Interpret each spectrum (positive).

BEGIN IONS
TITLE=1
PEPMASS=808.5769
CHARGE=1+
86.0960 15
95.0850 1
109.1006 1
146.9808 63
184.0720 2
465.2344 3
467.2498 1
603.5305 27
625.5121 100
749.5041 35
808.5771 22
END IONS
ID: Ion formula probably C44H84NNaO8P+. A better scan would help confirm this. Confidence 0.75. Retention time: 12.0 min. Collision energy 27.
Peak formulas, by exact mass: 86.0960 = C5H12N+; 146.9808 = C2H5NaO4P+; 749.5041 = C41H75NaO8P+ (loss of C3H9N); 808.5771 = precursor

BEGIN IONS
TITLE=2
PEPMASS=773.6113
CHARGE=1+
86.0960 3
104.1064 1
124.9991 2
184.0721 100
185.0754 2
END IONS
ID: Likely the lipid SM 38:2;O3 (C43H85N2O7P, [M+H]+). A better scan would help confirm this. Confidence 0.79. Retention time: 12.0 min. Collision energy 27.
Peak formulas, by exact mass: 184.0721 = C5H15NO4P+

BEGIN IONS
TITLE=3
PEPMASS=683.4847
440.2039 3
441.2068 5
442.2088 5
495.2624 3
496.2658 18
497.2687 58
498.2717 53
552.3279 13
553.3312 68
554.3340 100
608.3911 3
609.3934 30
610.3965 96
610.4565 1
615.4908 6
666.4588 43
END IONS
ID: Formula candidates: C37H67N2O9+ 0.22. Neutral losses: NH3 to 666.4588. Retention time: 12.0 min. Collision energy 27.

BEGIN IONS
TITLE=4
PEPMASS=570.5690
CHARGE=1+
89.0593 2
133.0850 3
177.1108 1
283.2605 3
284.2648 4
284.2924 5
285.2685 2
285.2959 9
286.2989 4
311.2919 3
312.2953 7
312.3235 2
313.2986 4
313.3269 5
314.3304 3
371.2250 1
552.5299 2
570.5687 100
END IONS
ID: Ion formula probably C36H74NO3+. What was isolated is the M+2 isotope of that ion. Retention time: 12.0 min. Collision energy 27.

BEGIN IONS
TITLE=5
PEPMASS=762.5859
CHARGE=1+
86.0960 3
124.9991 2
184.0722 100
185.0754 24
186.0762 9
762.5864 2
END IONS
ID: Likely the lipid PC 34:1 (C42H82NO8P, [M+H]+). What was isolated is the M+2 isotope of that ion. Confidence 0.80. Retention time: 12.0 min. Collision energy 27.

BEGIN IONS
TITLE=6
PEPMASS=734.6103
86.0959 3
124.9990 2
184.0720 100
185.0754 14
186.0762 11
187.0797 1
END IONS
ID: Ion formula probably C40H85N3O6P+. Another ion of the same compound would help confirm this. Confidence 0.60. Retention time: 12.0 min. Collision energy 27.

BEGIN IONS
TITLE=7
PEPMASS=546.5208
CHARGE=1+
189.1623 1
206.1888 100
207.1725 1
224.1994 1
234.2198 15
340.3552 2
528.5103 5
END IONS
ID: Likely the lipid Cer 36:2;O2 (C36H69NO3, [M+H-H2O]+). Confidence 0.72. Retention time: 12.0 min. Collision energy 27.
Peak formulas, by exact mass: 206.1888 = C14H24N+; 234.2198 = C16H28N+; 528.5103 = C36H66NO+ (loss of H2O)

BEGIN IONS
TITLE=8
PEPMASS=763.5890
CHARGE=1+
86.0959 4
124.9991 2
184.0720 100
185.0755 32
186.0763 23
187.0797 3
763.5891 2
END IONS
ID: Ion formula probably C41H84N2O8P+. Confidence 0.68. Retention time: 12.0 min. Collision energy 27.
Peak formulas, by exact mass: 184.0720 = C5H15NO4P+; 763.5891 = precursor

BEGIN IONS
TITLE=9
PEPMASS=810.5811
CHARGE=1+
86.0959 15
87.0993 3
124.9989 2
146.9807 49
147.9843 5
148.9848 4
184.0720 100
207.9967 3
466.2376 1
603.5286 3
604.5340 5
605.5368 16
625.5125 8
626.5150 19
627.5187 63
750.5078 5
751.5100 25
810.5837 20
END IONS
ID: Neutral losses: C3H9N to 751.5100. Small ions: 86.0959 C5H12N+. Retention time: 12.0 min. Collision energy 27.

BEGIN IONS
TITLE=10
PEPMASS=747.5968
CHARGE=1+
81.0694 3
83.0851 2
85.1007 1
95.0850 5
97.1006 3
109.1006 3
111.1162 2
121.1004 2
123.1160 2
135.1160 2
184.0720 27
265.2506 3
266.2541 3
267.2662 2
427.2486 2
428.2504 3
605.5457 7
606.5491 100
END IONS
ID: Formula candidates: C42H83O10+ 0.35. The spectrum may be mixed. Retention time: 12.0 min. Collision energy 27.

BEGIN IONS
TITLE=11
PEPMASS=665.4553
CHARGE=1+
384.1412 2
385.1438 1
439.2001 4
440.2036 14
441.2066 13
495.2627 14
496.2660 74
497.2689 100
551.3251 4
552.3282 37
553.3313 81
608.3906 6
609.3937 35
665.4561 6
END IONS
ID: Ion formula probably C42H64O4P+. What was isolated is the M+2 isotope of that ion. Retention time: 12.0 min. Collision energy 27.

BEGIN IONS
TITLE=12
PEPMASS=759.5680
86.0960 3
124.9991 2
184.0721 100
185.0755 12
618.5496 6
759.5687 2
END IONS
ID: The ion is C42H81NO8P+. What was isolated is the M+1 isotope of that ion. Confidence 0.90. Retention time: 12.0 min. Collision energy 27.

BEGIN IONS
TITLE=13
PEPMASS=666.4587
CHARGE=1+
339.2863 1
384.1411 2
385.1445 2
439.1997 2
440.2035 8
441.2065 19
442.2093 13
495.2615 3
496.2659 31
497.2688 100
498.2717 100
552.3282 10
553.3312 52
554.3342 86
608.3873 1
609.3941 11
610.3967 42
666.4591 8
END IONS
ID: Formula candidates: C37H64NO9+ 0.14. Neutral losses: C4H8 to 610.3967. Retention time: 12.0 min. Collision energy 27.

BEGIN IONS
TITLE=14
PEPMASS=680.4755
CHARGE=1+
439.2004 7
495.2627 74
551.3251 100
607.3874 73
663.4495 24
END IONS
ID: [M+NH4]+ of C42H63O4P; probably Tris(2,4-di-tert-butylphenyl)phosphate, CC(C)(C)c1ccc(OP(=O)(Oc2ccc(C(C)(C)C)cc2C(C)(C)C)Oc2ccc(C(C)(C)C)cc2C(C)(C)C)c(C(C)(C)C)c1 or a near isomer. Likely class: Organic phosphoric acids and derivatives. Confidence 0.75. Retention time: 12.0 min. Collision energy 27.
Peak formulas, by exact mass: 439.2004 = C26H32O4P+; 495.2627 = C30H40O4P+; 551.3251 = C34H48O4P+; 607.3874 = C38H56O4P+ (loss of C4H11N); 663.4495 = C42H64O4P+ (loss of NH3)
Chance of each structure for C42H63O4P [M+NH4]+: Tris(2,4-di-tert-butylphenyl)phosphate, CC(C)(C)c1ccc(OP(=O)(Oc2ccc(C(C)(C)C)cc2C(C)(C)C)Oc2ccc(C(C)(C)C)cc2C(C)(C)C)c(C(C)(C)C)c1 0.35; tris(3,5-ditert-butylphenyl) phosphate, CC(C)(C)c1cc(OP(=O)(Oc2cc(C(C)(C)C)cc(C(C)(C)C)c2)Oc2cc(C(C)(C)C)cc(C(C)(C)C)c2)cc(C(C)(C)C)c1 0.04; something else 0.61

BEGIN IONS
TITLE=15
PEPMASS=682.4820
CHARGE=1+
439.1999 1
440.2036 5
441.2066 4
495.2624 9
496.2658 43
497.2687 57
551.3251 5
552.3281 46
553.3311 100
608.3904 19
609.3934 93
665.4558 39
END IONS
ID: Ion formula probably C42H67NO4P+. What was isolated is the M+2 isotope of that ion. Confidence 0.78. Retention time: 12.0 min. Collision energy 27.

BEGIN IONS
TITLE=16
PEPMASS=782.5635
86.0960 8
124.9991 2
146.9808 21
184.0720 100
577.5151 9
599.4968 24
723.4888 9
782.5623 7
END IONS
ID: Ion formula probably C42H82NNaO8P+. Likely class: Glycerophospholipids. Confidence 0.64. Retention time: 12.1 min. Collision energy 27.
Peak formulas, by exact mass: 86.0960 = C5H12N+; 146.9808 = C2H5NaO4P+; 723.4888 = C39H73NaO8P+ (loss of C3H9N); 782.5623 = precursor

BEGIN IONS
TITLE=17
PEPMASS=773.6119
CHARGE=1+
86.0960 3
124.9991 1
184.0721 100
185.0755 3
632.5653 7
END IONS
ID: Likely the lipid SM 38:2;O3 (C43H85N2O7P, [M+H]+). Confidence 0.87. Retention time: 12.1 min. Collision energy 27.
Peak formulas, by exact mass: 184.0721 = C5H15NO4P+

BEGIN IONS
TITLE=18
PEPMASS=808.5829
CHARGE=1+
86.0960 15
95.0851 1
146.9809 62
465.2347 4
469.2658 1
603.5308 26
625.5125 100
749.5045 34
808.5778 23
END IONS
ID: C44H84NNaO8P+; most likely C44H84NO8P as [M+Na]+. No structure assigned. Likely class: Glycerophospholipids. Confidence 0.71. Retention time: 12.1 min. Collision energy 27.
Peak formulas, by exact mass: 86.0960 = C5H12N+; 146.9809 = C2H5NaO4P+; 749.5045 = C41H75NaO8P+ (loss of C3H9N); 808.5778 = precursor

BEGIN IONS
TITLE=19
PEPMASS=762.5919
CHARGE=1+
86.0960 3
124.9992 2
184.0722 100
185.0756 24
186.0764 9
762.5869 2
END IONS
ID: Likely the lipid PC 34:1 (C42H82NO8P, [M+H]+). What was isolated is the M+2 isotope of that ion. Confidence 0.87. Retention time: 12.1 min. Collision energy 27.

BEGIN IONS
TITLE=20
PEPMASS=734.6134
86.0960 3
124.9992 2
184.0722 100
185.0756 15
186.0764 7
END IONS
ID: Tentatively the lipid SM 35:1;O2 (C40H81N2O6P, [M+NH4]+). Another ion of the same compound would help confirm this. Confidence 0.54. The spectrum may be mixed. Retention time: 12.1 min. Collision energy 27.

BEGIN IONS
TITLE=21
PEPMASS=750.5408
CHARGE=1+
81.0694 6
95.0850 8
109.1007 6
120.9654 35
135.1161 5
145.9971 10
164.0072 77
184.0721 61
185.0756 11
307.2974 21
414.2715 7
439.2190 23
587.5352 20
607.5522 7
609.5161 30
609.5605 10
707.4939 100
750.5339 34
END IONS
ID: Ion formula probably C41H78NNaO7P+. A better scan would help confirm this. Confidence 0.79. Retention time: 12.1 min. Collision energy 27.
Peak formulas, by exact mass: 81.0694 = C6H9+; 95.0850 = C7H11+; 109.1007 = C8H13+; 135.1161 = C10H15+; 145.9971 = C2H6NNaO3P+; 164.0072 = C2H8NNaO4P+; 439.2190 = C21H37NaO6P+; 609.5161 = C39H70NaO3+; 609.5605 = C40H74NaO2+; 707.4939 = C39H73NaO7P+ (loss of C2H5N); 750.5339 = precursor

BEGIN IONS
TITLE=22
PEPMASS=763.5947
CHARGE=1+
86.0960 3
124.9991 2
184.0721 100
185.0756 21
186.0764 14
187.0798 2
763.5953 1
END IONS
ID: Likely the lipid PC 34:0 (C42H84NO8P, [M+H]+). What was isolated is the M+1 isotope of that ion. Confidence 0.88. Retention time: 12.1 min. Collision energy 27.

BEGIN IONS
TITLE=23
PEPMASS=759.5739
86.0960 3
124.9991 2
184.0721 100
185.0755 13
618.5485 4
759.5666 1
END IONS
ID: [M+H]+ of PC 34:2, C42H80NO8P. What was isolated is the M+1 isotope of that ion. Confidence 0.92. Retention time: 12.1 min. Collision energy 27.

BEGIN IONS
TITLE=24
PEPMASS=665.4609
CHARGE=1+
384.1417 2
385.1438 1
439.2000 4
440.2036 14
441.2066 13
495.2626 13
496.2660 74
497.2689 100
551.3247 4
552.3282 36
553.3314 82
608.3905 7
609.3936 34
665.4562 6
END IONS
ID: Ion formula probably C42H64O4P+. What was isolated is the M+2 isotope of that ion. Retention time: 12.1 min. Collision energy 27.

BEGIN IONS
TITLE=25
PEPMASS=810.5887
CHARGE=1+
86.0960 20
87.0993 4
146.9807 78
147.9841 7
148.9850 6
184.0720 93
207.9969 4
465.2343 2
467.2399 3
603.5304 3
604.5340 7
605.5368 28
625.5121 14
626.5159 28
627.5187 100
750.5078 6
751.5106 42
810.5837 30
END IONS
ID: The ion is C46H85NO8P+. Retention time: 12.1 min. Collision energy 27.

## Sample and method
Organism: Helicoverpa armigera
Acquired on: Thermo Fusion Tribrid Orbitrap
Treatment: artificial diet (control)
Medium: artificial diet
Material: whole larvae
Time: mid response (12-24 h)
Method: positive mode
This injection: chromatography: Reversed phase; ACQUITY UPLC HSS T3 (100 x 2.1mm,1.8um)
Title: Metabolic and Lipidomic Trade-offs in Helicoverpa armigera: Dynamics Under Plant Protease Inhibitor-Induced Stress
